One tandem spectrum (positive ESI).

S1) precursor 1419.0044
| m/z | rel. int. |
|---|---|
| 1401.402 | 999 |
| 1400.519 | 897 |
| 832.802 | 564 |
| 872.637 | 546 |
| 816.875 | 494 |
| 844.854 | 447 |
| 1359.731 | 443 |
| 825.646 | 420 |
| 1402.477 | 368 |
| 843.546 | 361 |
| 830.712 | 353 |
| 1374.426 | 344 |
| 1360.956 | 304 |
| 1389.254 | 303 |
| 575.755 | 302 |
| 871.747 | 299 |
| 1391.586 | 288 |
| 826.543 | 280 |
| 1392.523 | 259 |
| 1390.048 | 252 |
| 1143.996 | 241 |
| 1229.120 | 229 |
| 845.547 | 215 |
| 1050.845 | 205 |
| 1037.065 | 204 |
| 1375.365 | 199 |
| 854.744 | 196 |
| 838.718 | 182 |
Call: Best ion formula, uncertain: C77H146NO17P2+. Eluted at 4122 s.

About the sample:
Organism: Homo sapiens
Mass spectrometer: LTQ Orbitrap Velos
Time: 36 h
Treatment: mock infection
Method: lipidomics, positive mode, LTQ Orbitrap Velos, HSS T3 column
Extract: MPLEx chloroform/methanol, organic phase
Material: primary human airway epithelial cells
Title: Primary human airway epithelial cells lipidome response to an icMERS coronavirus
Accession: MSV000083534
